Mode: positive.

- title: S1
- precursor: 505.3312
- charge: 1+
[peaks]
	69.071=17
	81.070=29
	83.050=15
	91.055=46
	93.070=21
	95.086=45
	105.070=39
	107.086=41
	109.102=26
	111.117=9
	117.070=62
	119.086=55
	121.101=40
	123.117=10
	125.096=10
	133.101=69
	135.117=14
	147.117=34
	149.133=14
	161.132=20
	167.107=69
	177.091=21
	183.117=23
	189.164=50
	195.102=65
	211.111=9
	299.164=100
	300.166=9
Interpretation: Low-mass fragments fit 125.096 C8H13O+, 119.086 C9H11+, 117.070 C9H9+, 111.117 C8H15+, 109.102 C8H13+, 107.086 C8H11+, 105.070 C8H9+, 95.086 C7H11+, 93.070 C7H9+, 91.055 C7H7+, 83.050 C5H7O+, 81.070 C6H9+, 69.071 C5H9+. No confident formula. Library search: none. Observed at 7.3 min.

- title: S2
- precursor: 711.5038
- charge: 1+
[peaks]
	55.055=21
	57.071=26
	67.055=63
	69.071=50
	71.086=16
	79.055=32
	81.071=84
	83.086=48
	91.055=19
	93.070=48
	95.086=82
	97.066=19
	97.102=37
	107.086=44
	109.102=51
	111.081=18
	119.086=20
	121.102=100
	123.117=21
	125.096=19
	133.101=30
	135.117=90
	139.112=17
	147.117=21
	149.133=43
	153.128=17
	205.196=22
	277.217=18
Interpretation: Low-mass fragments fit 153.128 C10H17O+, 139.112 C9H15O+, 125.096 C8H13O+, 119.086 C9H11+, 111.081 C7H11O+, 109.102 C8H13+, 107.086 C8H11+, 97.102 C7H13+, 97.066 C6H9O+, 95.086 C7H11+, 93.070 C7H9+, 91.055 C7H7+, 83.086 C6H11+, 81.071 C6H9+, 79.055 C6H7+, 67.055 C5H7+. No confident formula. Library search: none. Observed at 7.3 min.

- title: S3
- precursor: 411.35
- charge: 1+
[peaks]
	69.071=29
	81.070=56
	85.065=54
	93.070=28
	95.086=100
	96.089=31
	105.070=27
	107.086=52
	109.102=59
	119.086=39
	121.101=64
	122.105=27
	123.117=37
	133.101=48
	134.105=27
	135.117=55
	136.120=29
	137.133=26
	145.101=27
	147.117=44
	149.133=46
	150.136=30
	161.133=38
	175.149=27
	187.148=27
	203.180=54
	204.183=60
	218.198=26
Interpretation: Low-mass fragments fit 137.133 C10H17+, 119.086 C9H11+, 109.102 C8H13+, 107.086 C8H11+, 105.070 C8H9+, 95.086 C7H11+, 93.070 C7H9+, 85.065 C5H9O+, 81.070 C6H9+, 69.071 C5H9+. No confident formula. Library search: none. Observed at 7.5 min.

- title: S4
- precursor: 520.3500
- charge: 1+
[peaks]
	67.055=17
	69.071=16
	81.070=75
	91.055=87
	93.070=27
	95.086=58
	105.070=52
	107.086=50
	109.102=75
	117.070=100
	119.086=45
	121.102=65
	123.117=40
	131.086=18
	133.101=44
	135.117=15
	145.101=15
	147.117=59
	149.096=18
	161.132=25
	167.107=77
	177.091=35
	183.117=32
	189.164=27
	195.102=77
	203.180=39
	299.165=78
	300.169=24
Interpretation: Low-mass fragments fit 149.096 C10H13O+, 131.086 C10H11+, 119.086 C9H11+, 117.070 C9H9+, 109.102 C8H13+, 107.086 C8H11+, 105.070 C8H9+, 95.086 C7H11+, 93.070 C7H9+, 91.055 C7H7+, 81.070 C6H9+, 67.055 C5H7+. No confident formula. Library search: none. Observed at 7.5 min.

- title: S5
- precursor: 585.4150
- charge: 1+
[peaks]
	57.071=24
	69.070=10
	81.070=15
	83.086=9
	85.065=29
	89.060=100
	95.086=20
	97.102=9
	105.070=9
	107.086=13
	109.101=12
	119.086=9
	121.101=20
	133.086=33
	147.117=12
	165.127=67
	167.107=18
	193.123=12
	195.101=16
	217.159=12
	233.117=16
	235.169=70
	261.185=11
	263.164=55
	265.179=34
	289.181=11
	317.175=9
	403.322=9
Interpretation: Low-mass fragments fit 165.127 C11H17O+, 119.086 C9H11+, 109.101 C8H13+, 107.086 C8H11+, 105.070 C8H9+, 97.102 C7H13+, 95.086 C7H11+, 89.060 C4H9O2+, 85.065 C5H9O+, 83.086 C6H11+, 81.070 C6H9+, 69.070 C5H9+, 57.071 C4H9+. No confident formula. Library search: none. Observed at 7.4 min.

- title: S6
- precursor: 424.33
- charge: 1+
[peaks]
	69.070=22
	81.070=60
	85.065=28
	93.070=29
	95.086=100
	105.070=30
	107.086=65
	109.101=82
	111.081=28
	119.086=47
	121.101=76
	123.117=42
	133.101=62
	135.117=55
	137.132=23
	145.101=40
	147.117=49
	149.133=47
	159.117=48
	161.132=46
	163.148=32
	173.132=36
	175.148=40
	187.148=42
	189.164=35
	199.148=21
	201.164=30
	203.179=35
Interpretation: Tentative composition C29H43O2+. The selected precursor is its M+1 isotope peak. Observed at 7.7 min.

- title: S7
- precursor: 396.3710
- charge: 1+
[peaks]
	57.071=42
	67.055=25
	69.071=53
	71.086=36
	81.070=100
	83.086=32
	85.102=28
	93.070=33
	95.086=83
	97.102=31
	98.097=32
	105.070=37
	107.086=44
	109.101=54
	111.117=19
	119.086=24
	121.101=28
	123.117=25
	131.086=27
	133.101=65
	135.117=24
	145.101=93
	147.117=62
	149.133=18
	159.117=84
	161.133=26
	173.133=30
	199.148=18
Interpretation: Low-mass fragments fit 173.133 C13H17+, 131.086 C10H11+, 119.086 C9H11+, 111.117 C8H15+, 109.101 C8H13+, 107.086 C8H11+, 105.070 C8H9+, 98.097 C6H12N+, 97.102 C7H13+, 95.086 C7H11+, 93.070 C7H9+, 85.102 C6H13+, 83.086 C6H11+, 81.070 C6H9+, 71.086 C5H11+, 69.071 C5H9+, 67.055 C5H7+. No confident formula. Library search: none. Observed at 7.7 min.

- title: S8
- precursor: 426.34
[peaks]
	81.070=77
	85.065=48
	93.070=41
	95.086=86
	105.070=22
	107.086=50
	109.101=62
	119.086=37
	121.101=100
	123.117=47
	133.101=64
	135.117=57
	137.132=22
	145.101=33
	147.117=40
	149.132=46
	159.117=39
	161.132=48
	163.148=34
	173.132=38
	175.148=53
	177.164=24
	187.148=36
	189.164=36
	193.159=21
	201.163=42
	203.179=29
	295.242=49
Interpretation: Low-mass fragments fit 173.132 C13H17+, 163.148 C12H19+, 137.132 C10H17+, 119.086 C9H11+, 109.101 C8H13+, 107.086 C8H11+, 105.070 C8H9+, 95.086 C7H11+, 93.070 C7H9+, 85.065 C5H9O+, 81.070 C6H9+. No confident formula. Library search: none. Observed at 7.8 min.

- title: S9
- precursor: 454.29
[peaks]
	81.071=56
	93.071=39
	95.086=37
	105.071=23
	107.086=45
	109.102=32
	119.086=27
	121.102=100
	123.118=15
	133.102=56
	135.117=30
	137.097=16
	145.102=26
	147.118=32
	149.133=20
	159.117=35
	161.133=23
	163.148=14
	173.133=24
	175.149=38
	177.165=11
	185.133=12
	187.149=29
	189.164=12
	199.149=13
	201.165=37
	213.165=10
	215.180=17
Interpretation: Low-mass fragments fit 173.133 C13H17+, 163.148 C12H19+, 137.097 C9H13O+, 119.086 C9H11+, 107.086 C8H11+, 105.071 C8H9+, 95.086 C7H11+. No confident formula. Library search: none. Observed at 7.6 min.

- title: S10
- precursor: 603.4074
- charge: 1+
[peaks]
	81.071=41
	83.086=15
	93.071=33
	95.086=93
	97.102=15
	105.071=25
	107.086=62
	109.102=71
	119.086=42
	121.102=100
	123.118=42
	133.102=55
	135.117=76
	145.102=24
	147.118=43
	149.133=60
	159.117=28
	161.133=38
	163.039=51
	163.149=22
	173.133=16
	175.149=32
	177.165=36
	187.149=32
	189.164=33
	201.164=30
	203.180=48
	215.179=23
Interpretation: Low-mass fragments fit 173.133 C13H17+, 163.149 C12H19+, 119.086 C9H11+, 109.102 C8H13+, 107.086 C8H11+, 97.102 C7H13+, 95.086 C7H11+, 93.071 C7H9+. No confident formula. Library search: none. Observed at 7.6 min.

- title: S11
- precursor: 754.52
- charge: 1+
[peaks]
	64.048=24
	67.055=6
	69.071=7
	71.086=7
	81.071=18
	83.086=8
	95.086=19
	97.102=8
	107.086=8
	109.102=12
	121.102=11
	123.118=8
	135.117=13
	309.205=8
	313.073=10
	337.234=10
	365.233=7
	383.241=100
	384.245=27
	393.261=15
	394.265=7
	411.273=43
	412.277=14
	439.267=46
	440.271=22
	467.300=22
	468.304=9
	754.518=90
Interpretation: Low-mass fragments fit 109.102 C8H13+, 97.102 C7H13+, 95.086 C7H11+, 81.071 C6H9+. No confident formula. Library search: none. Observed at 7.5 min.

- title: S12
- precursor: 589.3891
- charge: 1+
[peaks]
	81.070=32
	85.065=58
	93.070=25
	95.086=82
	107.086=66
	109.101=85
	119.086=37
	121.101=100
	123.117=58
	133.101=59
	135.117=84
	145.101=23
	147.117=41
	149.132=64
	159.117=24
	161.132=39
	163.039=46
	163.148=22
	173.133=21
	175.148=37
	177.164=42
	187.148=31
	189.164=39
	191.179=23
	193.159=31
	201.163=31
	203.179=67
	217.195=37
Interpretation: Low-mass fragments fit 173.133 C13H17+, 163.148 C12H19+, 119.086 C9H11+, 109.101 C8H13+, 107.086 C8H11+, 95.086 C7H11+, 93.070 C7H9+, 85.065 C5H9O+, 81.070 C6H9+. No confident formula. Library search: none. Observed at 7.5 min.

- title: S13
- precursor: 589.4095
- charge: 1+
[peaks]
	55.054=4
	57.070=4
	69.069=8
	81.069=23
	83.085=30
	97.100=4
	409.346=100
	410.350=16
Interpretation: Low-mass fragments fit 69.069 C5H9+. No confident formula. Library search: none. Observed at 7.6 min.

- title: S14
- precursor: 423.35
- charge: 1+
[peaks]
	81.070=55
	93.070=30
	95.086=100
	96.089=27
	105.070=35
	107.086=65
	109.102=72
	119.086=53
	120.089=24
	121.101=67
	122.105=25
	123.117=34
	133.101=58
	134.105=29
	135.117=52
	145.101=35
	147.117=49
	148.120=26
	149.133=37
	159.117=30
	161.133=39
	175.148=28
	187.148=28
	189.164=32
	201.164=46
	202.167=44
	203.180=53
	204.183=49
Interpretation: Low-mass fragments fit 119.086 C9H11+, 109.102 C8H13+, 107.086 C8H11+, 105.070 C8H9+, 95.086 C7H11+, 93.070 C7H9+, 81.070 C6H9+. No confident formula. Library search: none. Observed at 7.4 min.

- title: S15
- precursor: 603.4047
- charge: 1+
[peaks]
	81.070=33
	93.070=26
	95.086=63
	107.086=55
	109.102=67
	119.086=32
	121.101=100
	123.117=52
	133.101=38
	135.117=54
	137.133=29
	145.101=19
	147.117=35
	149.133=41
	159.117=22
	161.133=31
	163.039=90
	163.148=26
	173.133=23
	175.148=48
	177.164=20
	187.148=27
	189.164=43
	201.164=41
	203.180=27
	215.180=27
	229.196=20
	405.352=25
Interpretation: Low-mass fragments fit 173.133 C13H17+, 163.148 C12H19+, 137.133 C10H17+, 119.086 C9H11+, 109.102 C8H13+, 107.086 C8H11+, 95.086 C7H11+, 93.070 C7H9+, 81.070 C6H9+. No confident formula. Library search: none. Observed at 7.2 min.

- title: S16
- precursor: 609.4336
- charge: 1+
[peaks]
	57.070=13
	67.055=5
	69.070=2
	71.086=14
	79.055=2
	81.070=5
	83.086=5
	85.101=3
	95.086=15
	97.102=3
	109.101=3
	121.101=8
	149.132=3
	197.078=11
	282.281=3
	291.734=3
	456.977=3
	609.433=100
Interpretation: Low-mass fragments fit 109.101 C8H13+, 97.102 C7H13+, 95.086 C7H11+, 85.101 C6H13+, 83.086 C6H11+, 81.070 C6H9+, 71.086 C5H11+, 69.070 C5H9+, 67.055 C5H7+, 57.070 C4H9+. No confident formula. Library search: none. Observed at 7.7 min.

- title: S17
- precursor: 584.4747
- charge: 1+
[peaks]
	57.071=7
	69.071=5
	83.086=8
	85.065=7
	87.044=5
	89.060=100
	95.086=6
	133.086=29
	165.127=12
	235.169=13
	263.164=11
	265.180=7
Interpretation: Low-mass fragments fit 165.127 C11H17O+, 95.086 C7H11+, 89.060 C4H9O2+, 85.065 C5H9O+, 83.086 C6H11+. No confident formula. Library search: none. Observed at 7.4 min.

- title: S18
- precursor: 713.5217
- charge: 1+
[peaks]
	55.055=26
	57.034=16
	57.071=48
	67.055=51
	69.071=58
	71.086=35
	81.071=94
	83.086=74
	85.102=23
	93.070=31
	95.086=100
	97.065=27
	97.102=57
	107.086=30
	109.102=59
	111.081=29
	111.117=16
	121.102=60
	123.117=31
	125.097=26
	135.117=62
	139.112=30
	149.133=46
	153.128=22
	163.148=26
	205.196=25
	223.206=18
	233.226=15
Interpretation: Low-mass fragments fit 163.148 C12H19+, 153.128 C10H17O+, 139.112 C9H15O+, 125.097 C8H13O+, 111.117 C8H15+, 111.081 C7H11O+, 109.102 C8H13+, 107.086 C8H11+, 97.102 C7H13+, 97.065 C6H9O+, 95.086 C7H11+, 93.070 C7H9+, 85.102 C6H13+, 83.086 C6H11+, 81.071 C6H9+, 71.086 C5H11+, 69.071 C5H9+, 67.055 C5H7+. No confident formula. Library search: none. Observed at 7.5 min.

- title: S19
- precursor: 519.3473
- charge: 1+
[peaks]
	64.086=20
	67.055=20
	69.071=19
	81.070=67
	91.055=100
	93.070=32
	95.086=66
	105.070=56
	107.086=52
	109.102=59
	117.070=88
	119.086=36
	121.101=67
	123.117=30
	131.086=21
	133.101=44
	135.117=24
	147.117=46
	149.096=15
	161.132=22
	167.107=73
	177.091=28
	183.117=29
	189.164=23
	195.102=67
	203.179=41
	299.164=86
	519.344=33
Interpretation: Low-mass fragments fit 149.096 C10H13O+, 131.086 C10H11+, 119.086 C9H11+, 117.070 C9H9+, 109.102 C8H13+, 107.086 C8H11+, 105.070 C8H9+, 95.086 C7H11+, 93.070 C7H9+, 91.055 C7H7+, 81.070 C6H9+, 69.071 C5H9+, 67.055 C5H7+. No confident formula. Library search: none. Observed at 7.5 min.

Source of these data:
Species: Euphorbiaceae
Instrument: Q-Exactive Plus
Preparation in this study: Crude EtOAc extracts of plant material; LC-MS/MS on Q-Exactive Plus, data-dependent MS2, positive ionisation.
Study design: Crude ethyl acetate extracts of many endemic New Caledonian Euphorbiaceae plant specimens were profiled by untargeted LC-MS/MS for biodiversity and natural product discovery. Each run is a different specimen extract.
Material: plant crude extract
Method: Q-Exactive Plus, ddMS2, positive mode
Extract: ethyl acetate
Setting: New Caledonia
Study: New Caledonian Euphorbiaceae part2
Accession: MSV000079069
